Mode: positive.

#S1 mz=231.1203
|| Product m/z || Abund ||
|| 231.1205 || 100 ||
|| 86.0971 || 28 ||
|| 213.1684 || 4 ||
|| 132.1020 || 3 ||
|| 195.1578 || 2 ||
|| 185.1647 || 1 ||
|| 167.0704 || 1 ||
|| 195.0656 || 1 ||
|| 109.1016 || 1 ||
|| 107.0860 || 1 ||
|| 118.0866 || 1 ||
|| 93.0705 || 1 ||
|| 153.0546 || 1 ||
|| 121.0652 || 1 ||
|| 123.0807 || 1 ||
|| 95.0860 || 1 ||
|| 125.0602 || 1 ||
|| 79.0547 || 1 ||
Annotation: Fragments with one fitting formula: 86.0971 C5H12N+. Possible markers: 86.0971 (leucine or isoleucine immonium). Formula: undetermined. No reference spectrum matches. Observed at 2.9 min.

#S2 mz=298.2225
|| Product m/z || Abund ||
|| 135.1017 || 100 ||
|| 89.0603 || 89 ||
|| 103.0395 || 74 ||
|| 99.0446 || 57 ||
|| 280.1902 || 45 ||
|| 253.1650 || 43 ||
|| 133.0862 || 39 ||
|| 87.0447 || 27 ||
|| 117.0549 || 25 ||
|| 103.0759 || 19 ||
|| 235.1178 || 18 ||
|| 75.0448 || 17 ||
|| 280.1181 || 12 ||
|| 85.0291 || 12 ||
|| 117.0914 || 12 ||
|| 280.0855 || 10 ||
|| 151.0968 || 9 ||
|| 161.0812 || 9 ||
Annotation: Likely formula C13H28O6 ([M+NH4]+, ion C13H32NO6+). Observed at 3.4 min.
Peak formulas, by exact mass: 253.1650 C11H25O6+ (loss of C2H7N); 161.0812 C7H13O4+; 151.0968 C6H15O4+; 135.1017 C6H15O3+; 133.0862 C6H13O3+; 117.0914 C6H13O2+; 117.0549 C5H9O3+; 103.0759 C5H11O2+; 103.0395 C4H7O3+; 99.0446 C5H7O2+; 89.0603 C4H9O2+; 87.0447 C4H7O2+; 85.0291 C4H5O2+; 75.0448 C3H7O2+

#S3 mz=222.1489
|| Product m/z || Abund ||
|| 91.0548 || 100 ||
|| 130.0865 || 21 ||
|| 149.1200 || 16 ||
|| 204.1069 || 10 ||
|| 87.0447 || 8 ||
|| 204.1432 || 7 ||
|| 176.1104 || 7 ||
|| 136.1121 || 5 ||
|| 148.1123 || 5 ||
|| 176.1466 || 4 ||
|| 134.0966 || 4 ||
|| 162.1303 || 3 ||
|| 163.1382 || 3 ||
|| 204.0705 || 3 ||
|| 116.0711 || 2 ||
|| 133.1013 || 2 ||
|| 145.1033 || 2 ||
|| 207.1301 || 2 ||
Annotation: Ranked ion formulas (unconfirmed): C13H20NO2+ 0.86. If right, neutral C13H19NO2, [M+H]+. If C13H20NO2+: peaks explained: 148.1123 C10H14N+, 136.1121 C9H14N+, 130.0865 C6H12NO2+, 91.0548 C7H7+, 87.0447 C4H7O2+. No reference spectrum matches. Observed at 2.9 min.

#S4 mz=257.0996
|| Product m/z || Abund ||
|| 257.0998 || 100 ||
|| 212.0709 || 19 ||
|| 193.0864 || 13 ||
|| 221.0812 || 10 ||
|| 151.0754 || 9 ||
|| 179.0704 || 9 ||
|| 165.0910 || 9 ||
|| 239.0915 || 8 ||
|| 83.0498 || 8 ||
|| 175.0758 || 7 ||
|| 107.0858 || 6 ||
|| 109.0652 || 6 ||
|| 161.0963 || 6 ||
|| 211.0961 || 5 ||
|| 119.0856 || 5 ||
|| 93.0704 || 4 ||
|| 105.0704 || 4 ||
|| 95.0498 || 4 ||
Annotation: Fragments with one fitting formula: 119.0856 C9H11+, 107.0858 C8H11+, 105.0704 C8H9+, 95.0498 C6H7O+, 93.0704 C7H9+, 83.0498 C5H7O+. Formula: undetermined. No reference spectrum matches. Observed at 3.8 min.

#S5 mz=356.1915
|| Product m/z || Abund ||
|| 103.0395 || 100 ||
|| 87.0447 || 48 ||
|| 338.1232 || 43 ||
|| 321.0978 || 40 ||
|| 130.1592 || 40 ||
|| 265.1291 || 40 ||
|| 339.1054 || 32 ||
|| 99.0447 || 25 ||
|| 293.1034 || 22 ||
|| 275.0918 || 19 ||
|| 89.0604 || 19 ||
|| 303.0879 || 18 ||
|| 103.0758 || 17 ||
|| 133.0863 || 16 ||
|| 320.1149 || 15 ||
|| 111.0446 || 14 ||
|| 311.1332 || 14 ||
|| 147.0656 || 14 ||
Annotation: Ion formula probably C14H30NO9+. A better scan would help confirm this. Observed at 3.2 min.
Peak formulas, by exact mass: 265.1291 C11H21O7+ (loss of C3H9NO2); 147.0656 C6H11O4+; 133.0863 C6H13O3+; 111.0446 C6H7O2+; 103.0758 C5H11O2+; 103.0395 C4H7O3+; 99.0447 C5H7O2+; 89.0604 C4H9O2+; 87.0447 C4H7O2+

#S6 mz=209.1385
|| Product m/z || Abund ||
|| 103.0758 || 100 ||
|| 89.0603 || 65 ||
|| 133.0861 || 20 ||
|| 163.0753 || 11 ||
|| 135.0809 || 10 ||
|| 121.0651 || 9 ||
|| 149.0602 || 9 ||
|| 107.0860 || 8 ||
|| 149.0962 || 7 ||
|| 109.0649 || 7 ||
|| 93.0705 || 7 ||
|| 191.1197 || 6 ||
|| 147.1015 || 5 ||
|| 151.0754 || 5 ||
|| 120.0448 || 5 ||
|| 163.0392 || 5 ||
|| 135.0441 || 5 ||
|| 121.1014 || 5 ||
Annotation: [M+H]+ of C9H20O5; a weak lead is COCCOCCOCCOCCO or something close to it. Observed at 3.1 min.
Ranked candidates for C9H20O5 [M+H]+: COCCOCCOCCOCCO, p=0.42; not listed, p=0.58
Peak formulas, by exact mass: 147.1015 C7H15O3+ (loss of C2H6O2); 133.0861 C6H13O3+ (loss of C3H8O2); 121.0651 C8H9O+ (loss of CH12O4); 109.0649 C7H9O+; 107.0860 C8H11+; 103.0758 C5H11O2+; 93.0705 C7H9+; 89.0603 C4H9O2+

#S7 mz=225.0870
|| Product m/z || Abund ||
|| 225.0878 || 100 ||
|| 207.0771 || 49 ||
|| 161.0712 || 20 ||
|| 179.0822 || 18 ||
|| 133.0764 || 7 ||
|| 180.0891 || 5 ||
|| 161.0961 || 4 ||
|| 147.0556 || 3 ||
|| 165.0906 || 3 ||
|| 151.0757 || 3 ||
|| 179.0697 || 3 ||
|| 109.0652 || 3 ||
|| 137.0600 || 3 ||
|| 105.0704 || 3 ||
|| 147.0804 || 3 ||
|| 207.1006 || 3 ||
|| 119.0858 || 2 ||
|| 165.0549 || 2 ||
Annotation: Likely formula C10H12N2O4 ([M+H]+, ion C10H13N2O4+). A better scan would help confirm this. Observed at 3.2 min.
Peak formulas, by exact mass: 225.0878 C10H13N2O4+ (precursor); 207.0771 C10H11N2O3+ (loss of H2O); 180.0891 C9H12N2O2+•; 179.0822 C9H11N2O2+ (loss of CH2O2); 165.0549 C9H9O3+ (loss of CH4N2O); 161.0712 C9H9N2O+ (loss of CH2O2 + H2O); 151.0757 C9H11O2+ (loss of CH2N2O2); 147.0556 C8H7N2O+ (loss of C2H6O3); 137.0600 C8H9O2+ (loss of C2H4N2O2); 133.0764 C8H9N2+ (loss of C2H4O4); 119.0858 C9H11+; 109.0652 C7H9O+; 105.0704 C8H9+

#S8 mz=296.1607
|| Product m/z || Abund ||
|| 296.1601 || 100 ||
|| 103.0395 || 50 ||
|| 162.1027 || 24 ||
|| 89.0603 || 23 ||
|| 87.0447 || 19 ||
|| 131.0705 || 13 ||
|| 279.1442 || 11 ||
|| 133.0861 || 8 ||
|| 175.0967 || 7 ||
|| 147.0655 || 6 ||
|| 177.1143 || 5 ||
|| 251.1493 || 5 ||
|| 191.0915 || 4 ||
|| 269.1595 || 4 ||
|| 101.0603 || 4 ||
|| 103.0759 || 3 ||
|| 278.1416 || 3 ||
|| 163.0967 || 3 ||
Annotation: Ranked ion formulas (unconfirmed): C14H22N3O4+ 0.61. If right, neutral C14H21N3O4, [M+H]+. If C14H22N3O4+: main product ions: 175.0967 C8H15O4+, 163.0967 C7H15O4+, 162.1027 C9H12N3+, 147.0655 C6H11O4+, 131.0705 C6H11O3+, 103.0759 C5H11O2+, 103.0395 C4H7O3+, 101.0603 C5H9O2+, 87.0447 C4H7O2+. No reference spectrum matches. Observed at 3.8 min.

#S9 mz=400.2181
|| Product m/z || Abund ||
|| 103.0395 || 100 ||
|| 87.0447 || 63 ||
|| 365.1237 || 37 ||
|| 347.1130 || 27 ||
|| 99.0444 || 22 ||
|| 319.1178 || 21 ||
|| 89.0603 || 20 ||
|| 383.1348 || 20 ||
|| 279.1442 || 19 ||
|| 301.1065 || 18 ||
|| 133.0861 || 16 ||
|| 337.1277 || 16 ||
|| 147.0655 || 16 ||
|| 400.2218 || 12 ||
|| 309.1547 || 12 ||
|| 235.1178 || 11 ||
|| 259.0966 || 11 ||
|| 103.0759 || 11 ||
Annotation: Likely formula C16H30O10 ([M+NH4]+, ion C16H34NO10+). Class: Carboxylic acids and derivatives. Observed at 3.7 min.
Peak formulas, by exact mass: 400.2218 C16H34NO10+ (precursor); 309.1547 C13H25O8+ (loss of C3H9NO2); 279.1442 C12H23O7+; 235.1178 C10H19O6+; 147.0655 C6H11O4+; 133.0861 C6H13O3+; 103.0759 C5H11O2+; 103.0395 C4H7O3+; 99.0444 C5H7O2+; 89.0603 C4H9O2+; 87.0447 C4H7O2+

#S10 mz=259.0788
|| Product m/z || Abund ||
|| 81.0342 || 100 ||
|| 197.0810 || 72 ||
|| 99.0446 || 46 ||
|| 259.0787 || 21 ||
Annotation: Likely formula C9H16O7 ([M+Na]+, ion C9H16NaO7+). Class: Carboxylic acids and derivatives. Another ion of the same compound would help confirm this. Observed at 3.1 min.
Peak formulas, by exact mass: 259.0787 C9H16NaO7+ (precursor); 99.0446 C5H7O2+; 81.0342 C5H5O+

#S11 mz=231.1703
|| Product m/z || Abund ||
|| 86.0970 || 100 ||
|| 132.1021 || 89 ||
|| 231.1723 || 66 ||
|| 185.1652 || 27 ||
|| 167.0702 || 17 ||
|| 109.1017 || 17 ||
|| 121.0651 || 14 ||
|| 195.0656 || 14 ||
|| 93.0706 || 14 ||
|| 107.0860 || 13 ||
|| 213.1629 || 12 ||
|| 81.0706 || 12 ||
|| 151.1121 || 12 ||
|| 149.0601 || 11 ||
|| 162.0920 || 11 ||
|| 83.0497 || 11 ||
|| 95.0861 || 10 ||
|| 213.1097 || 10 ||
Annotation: Ion formula probably C11H23N2O3+. A better scan would help confirm this. Observed at 3.2 min.
Ranked candidates for C11H22N2O3 [M+H]+: 2-(5-aminopentanoylamino)-4-methylpentanoic acid, CC(C)CC(NC(=O)CCCCN)C(=O)O, p=0.11; not listed, p=0.89
Peak formulas, by exact mass: 231.1723 C11H23N2O3+ (precursor); 185.1652 C10H21N2O+ (loss of CH2O2); 151.1121 C10H15O+ (loss of CH8N2O2); 132.1021 C6H14NO2+ (loss of C5H9NO); 121.0651 C8H9O+; 109.1017 C8H13+; 107.0860 C8H11+; 95.0861 C7H11+; 93.0706 C7H9+; 86.0970 C5H12N+; 83.0497 C5H7O+; 81.0706 C6H9+

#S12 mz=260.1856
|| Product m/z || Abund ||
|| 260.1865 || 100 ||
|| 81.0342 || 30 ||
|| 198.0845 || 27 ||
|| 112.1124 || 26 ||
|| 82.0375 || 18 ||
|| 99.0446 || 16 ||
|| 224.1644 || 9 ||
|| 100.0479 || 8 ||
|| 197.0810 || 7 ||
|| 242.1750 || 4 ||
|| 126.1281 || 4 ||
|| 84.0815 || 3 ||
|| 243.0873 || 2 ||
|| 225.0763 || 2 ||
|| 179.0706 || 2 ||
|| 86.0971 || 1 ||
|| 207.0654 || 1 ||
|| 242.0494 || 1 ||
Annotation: Ion formula probably C13H26NO4+. Observed at 3.0 min.
Peak formulas, by exact mass: 260.1865 C13H26NO4+ (precursor); 242.1750 C13H24NO3+ (loss of H2O); 224.1644 C13H22NO2+ (loss of 2 H2O); 126.1281 C8H16N+; 112.1124 C7H14N+; 99.0446 C5H7O2+; 86.0971 C5H12N+; 84.0815 C5H10N+; 81.0342 C5H5O+

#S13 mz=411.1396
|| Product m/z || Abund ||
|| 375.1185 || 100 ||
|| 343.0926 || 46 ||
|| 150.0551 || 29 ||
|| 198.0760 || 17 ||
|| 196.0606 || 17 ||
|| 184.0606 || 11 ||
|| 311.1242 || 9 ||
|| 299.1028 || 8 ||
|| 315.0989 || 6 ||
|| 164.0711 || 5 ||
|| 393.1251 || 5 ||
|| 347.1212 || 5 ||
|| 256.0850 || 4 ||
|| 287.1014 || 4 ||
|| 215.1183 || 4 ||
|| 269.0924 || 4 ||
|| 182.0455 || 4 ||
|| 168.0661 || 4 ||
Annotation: Neutral losses: 2 H2O to 375.1185. Ranked ion formulas (unconfirmed): C18H23N2O9+ 0.86. If right, neutral C18H22N2O9, [M+H]+. If C18H23N2O9+: assigned ions: 375.1185 C18H19N2O7+, 343.0926 C17H15N2O6+, 315.0989 C16H15N2O5+, 311.1242 C14H19N2O6+, 299.1028 C16H15N2O4+, 269.0924 C15H13N2O3+, 215.1183 C13H15N2O+, 198.0760 C9H12NO4+, 196.0606 C9H10NO4+, 184.0606 C8H10NO4+, 164.0711 C9H10NO2+, 150.0551 C8H8NO2+. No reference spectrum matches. Observed at 3.1 min.

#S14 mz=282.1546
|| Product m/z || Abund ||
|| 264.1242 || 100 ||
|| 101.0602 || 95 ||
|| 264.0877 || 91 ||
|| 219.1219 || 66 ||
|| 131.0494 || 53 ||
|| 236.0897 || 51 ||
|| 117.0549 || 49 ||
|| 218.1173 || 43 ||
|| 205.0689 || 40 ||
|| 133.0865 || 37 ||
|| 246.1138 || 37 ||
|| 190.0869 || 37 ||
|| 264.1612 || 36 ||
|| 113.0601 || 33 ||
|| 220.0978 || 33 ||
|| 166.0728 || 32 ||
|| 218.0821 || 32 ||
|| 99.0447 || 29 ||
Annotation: Ion formula probably C11H24NO7+. This spectrum alone may not be enough to confirm it. Observed at 3.3 min.

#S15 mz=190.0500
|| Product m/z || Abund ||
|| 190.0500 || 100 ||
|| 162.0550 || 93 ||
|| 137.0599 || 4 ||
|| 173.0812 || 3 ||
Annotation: [M+H]+ of C10H7NO3; best candidate, uncertain: Kynurenic acid, O=C(O)c1cc(=O)c2ccccc2[nH]1. Observed at 3.2 min.
Ranked candidates for C10H7NO3 [M+H]+: Kynurenic acid, O=C(O)c1cc(=O)c2ccccc2[nH]1, p=0.62; 8-hydroxy-2-quinolinecarboxylic acid, O=C(O)c1ccc2cccc(O)c2n1, p=0.06; not listed, p=0.32
Peak formulas, by exact mass: 190.0500 C10H8NO3+ (precursor); 162.0550 C9H8NO2+ (loss of CO)

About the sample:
Source given for the study: environmental samples
Instrument: Q Exactive
Preparation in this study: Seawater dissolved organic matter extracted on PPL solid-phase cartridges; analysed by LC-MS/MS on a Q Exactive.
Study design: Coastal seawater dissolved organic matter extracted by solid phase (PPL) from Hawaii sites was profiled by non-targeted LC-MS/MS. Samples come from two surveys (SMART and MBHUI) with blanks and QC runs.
Extract: PPL solid phase extraction
Setting: coastal survey (SMART)
Material: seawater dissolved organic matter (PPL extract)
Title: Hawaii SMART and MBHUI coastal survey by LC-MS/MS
Keywords: DOM, Hawaii, Non-targeted LC-MS/MS
